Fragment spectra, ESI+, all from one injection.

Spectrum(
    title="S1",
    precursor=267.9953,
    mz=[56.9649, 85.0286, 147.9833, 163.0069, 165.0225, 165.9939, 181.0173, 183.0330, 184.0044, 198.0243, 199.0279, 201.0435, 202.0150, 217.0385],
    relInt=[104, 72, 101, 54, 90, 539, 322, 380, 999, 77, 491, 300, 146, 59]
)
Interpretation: Likely calcium adduct ion: CaC9H10NO4S+. (p = 0.78). Collision energy 50.

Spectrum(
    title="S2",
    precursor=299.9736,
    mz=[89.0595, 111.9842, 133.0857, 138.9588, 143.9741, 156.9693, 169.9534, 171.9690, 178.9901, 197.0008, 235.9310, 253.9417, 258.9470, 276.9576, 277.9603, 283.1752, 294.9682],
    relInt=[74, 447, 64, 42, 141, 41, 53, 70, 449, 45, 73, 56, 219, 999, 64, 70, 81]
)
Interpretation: Likely inorganic or metal-containing ion. (p = 0.80). Collision energy 20.

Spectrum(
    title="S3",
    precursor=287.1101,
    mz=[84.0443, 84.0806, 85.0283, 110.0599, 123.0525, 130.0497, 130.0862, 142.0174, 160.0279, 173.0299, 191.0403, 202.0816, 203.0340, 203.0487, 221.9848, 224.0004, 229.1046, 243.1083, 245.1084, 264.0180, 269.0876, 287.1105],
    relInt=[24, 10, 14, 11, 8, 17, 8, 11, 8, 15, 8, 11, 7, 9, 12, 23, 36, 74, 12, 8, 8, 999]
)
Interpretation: Fragments with one fitting formula: 130.0862 C6H12NO2+, 130.0497 C5H8NO3+, 110.0599 C6H8NO+, 85.0283 C4H5O2+, 84.0806 C5H10N+, 84.0443 C4H6NO+. Collision energy 30.

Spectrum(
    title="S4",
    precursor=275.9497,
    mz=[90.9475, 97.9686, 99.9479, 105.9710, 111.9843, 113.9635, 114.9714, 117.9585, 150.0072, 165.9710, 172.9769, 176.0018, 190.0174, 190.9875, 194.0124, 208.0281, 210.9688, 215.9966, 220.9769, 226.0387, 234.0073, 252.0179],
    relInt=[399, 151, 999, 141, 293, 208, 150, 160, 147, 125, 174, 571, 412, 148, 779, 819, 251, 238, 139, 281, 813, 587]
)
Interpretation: Likely inorganic or metal-containing ion. This scan alone may not settle the call. (p = 0.78). Collision energy 30.

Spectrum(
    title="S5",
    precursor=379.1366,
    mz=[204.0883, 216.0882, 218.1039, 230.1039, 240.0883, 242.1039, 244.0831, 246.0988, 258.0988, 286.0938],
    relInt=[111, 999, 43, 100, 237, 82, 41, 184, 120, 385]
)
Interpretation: The ion is C17H24NaO8+. May be an in-source fragment. Much of the strong signal is not assigned to this ion. Collision energy 40.

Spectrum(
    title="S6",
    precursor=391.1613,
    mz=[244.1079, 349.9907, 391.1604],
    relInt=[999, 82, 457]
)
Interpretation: Best ion formula, uncertain: C18H23N4O6+. (p = 0.54). Collision energy 10.
Ranked candidates for C18H22N4O6 [M+H]+: NCC(=O)NC(Cc1c[nH]c2ccccc12)C(=O)NC(CCC(=O)O)C(=O)O: 0.17 | none of these: 0.83
Assigned peaks: 391.1604 = C18H23N4O6+ precursor | 244.1079 = C13H14N3O2+

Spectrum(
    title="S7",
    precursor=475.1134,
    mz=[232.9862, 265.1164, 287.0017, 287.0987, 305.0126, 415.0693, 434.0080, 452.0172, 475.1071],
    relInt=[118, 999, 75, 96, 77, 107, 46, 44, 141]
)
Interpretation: Ranked ion formulas (unconfirmed): C17H23N4O10S+ (57% of fragment height). Collision energy 10.

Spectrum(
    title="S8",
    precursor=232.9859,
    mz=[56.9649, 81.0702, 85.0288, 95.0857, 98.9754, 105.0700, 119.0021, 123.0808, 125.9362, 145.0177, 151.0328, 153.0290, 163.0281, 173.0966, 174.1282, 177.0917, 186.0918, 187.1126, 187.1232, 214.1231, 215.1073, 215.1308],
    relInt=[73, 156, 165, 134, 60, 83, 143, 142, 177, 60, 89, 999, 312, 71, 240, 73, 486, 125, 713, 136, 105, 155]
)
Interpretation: Neutral losses: SO3 to 153.0290. Fragments with one fitting formula: 85.0288 C4H5O2+. Collision energy 30.

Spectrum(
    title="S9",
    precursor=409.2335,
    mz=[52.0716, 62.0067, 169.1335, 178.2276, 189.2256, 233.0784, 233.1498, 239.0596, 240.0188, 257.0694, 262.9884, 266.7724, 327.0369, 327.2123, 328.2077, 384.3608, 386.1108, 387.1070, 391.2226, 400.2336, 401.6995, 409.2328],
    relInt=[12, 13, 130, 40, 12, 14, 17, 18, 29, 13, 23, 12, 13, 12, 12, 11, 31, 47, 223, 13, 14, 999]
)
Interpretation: Best ion formula, uncertain: C21H33N2O6+. (p = 0.61). Collision energy 15.
Assigned peaks: 409.2328 = C21H33N2O6+ precursor | 391.2226 = C21H31N2O5+ | 233.1498 = C10H21N2O4+ | 169.1335 = C9H17N2O+

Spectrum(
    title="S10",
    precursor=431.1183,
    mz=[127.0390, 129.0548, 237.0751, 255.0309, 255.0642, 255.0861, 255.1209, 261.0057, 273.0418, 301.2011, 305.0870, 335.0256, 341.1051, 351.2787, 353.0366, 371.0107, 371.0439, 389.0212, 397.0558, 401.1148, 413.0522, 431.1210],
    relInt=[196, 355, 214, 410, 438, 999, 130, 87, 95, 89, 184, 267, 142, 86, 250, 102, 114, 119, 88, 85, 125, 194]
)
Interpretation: Neutral losses: C6H8O6 to 255.0861. Fragments with one fitting formula: 129.0548 C6H9O3+, 127.0390 C6H7O3+. Collision energy 15.

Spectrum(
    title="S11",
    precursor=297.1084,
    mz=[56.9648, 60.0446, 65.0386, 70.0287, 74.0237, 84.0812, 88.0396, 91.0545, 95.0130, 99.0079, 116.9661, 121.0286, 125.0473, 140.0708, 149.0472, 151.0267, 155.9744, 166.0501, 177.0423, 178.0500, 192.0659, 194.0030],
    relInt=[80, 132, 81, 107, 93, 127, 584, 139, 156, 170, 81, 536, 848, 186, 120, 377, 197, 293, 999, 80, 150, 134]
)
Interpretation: Ion C13H17N2O6+, likely [M+H]+ of C13H16N2O6; structure open. (p = 0.88). Collision energy 60.
Assigned peaks: 192.0659 = C10H10NO3+ | 178.0500 = C9H8NO3+ | 177.0423 = C9H7NO3+• | 166.0501 = C8H8NO3+ | 151.0267 = C7H5NO3+• | 149.0472 = C8H7NO2+• | 140.0708 = C7H10NO2+ | 125.0473 = C6H7NO2+• | 121.0286 = C7H5O2+ | 99.0079 = C4H3O3+ | 95.0130 = C5H3O2+ | 91.0545 = C7H7+ | 88.0396 = C3H6NO2+ | 84.0812 = C5H10N+ | 74.0237 = C2H4NO2+ | 70.0287 = C3H4NO+ | 65.0386 = C5H5+ | 60.0446 = C2H6NO+

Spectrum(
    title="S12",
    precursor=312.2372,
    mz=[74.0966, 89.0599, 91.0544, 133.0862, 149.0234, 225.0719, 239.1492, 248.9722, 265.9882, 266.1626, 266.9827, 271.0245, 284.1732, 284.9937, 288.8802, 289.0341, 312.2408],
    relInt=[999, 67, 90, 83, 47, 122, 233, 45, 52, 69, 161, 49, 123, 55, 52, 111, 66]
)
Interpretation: Best ion formula, uncertain: C14H34NO6+. (p = 0.88). Collision energy 20.
Assigned peaks: 312.2408 = C14H34NO6+ precursor | 239.1492 = C10H23O6+ | 133.0862 = C6H13O3+ | 91.0544 = C7H7+ | 89.0599 = C4H9O2+

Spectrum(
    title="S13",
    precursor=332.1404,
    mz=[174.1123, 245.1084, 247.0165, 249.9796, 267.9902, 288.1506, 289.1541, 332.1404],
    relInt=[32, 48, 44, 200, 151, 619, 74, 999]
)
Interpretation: Ion C17H19FN3O3+, likely [M+H]+ of C17H18FN3O3; structure open. (p = 0.90). Collision energy 20.
Assigned peaks: 332.1404 = C17H19FN3O3+ precursor | 288.1506 = C16H19FN3O+

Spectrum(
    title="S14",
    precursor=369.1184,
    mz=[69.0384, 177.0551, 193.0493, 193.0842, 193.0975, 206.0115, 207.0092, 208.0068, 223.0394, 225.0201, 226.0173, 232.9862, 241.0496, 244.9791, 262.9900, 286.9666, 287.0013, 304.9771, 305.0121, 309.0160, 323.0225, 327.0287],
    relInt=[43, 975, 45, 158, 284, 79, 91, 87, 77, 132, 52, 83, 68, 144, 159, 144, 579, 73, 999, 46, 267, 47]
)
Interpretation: The ion is C17H21O9+. Much of the strong signal is not assigned to this ion. Collision energy 20.

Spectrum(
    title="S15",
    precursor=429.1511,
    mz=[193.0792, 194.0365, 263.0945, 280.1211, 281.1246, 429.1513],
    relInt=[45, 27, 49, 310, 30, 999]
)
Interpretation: [M+H]+ of C22H25ClN4OS; best candidate, uncertain: CSc1ccccc1C(=N)N1CCN(CCc2cc3c(cc2Cl)NC(=O)C3)CC1. (p = 0.53). Collision energy 20.
Ranked candidates for C22H25ClN4OS [M+H]+: CSc1ccccc1C(=N)N1CCN(CCc2cc3c(cc2Cl)NC(=O)C3)CC1: 0.53 | N=C(c1ccccc1CS)N1CCN(CCc2cc3c(cc2Cl)NC(=O)C3)CC1: 0.04 | CC(=NSc1ccccc1)N1CCN(CCc2cc3c(cc2Cl)NC(=O)C3)CC1: 0.03 | none of these: 0.40
Assigned peaks: 429.1513 = C22H26ClN4OS+ precursor | 280.1211 = C14H19ClN3O+ | 263.0945 = C14H16ClN2O+ | 194.0365 = C10H9ClNO+ | 193.0792 = C10H13N2S+

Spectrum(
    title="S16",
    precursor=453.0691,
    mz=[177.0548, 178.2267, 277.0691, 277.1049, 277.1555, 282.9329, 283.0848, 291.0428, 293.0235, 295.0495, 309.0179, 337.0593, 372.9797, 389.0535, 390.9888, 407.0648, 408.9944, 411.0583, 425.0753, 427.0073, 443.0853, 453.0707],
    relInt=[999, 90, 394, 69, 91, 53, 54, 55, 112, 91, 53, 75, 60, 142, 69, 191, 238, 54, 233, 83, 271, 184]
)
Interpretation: Neutral losses: CO to 425.0753, CH2O2 to 407.0648, CH2O2 + H2O to 389.0535. Ranked ion formulas (unconfirmed): C21H17N4O4S2+ (65% of fragment height). Collision energy 20.

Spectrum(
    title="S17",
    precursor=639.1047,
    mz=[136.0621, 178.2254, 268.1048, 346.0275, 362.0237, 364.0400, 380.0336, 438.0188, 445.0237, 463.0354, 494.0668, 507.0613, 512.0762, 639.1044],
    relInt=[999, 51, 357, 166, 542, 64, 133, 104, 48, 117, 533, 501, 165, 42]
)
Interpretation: Neutral losses: C5H8O4 to 507.0613. Fragments with one fitting formula: 136.0621 C5H6N5+. Collision energy 20.

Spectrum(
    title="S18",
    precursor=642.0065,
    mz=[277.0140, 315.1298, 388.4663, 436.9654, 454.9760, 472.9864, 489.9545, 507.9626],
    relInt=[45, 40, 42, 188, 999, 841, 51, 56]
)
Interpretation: Likely inorganic or metal-containing ion. (p = 0.80). Collision energy 20.

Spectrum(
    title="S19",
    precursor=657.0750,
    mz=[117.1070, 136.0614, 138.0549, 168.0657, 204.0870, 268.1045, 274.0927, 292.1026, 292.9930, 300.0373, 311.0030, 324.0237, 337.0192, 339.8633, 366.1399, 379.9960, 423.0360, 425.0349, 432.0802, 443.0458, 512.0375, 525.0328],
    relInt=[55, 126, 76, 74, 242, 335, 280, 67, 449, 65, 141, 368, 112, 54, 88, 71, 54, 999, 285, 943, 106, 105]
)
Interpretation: Neutral losses: C5H8O4 to 525.0328. Fragments with one fitting formula: 168.0657 C8H10NO3+, 138.0549 C7H8NO2+. Collision energy 20.

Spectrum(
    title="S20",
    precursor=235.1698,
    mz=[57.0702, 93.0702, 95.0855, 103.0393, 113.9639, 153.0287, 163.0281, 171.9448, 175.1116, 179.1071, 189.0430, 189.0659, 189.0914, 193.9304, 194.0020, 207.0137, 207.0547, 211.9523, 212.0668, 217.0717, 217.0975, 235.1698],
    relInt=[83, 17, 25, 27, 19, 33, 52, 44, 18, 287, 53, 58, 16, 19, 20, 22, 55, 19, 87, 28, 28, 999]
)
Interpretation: Ion C15H23O2+, likely [M+H]+ of C15H22O2; structure open. Collision energy 25.

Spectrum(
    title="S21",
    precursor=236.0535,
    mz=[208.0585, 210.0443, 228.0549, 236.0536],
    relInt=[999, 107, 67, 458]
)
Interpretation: Neutral losses: CO to 208.0585. Ranked ion formulas (unconfirmed): C9H11NNaO5+ (48% of fragment height). Collision energy 25.

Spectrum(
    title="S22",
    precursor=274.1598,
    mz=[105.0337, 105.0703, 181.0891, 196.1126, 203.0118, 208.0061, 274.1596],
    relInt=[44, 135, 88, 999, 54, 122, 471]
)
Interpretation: Neutral losses: C6H6 to 196.1126. Ranked ion formulas (unconfirmed): C20H20N+ (43% of fragment height). If right, neutral C20H19N, [M+H]+. Assuming C20H20N+: peaks explained: 196.1126 C14H14N+, 105.0703 C8H9+. Collision energy 25.

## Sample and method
Organism listed for the study: Homo sapiens
Study: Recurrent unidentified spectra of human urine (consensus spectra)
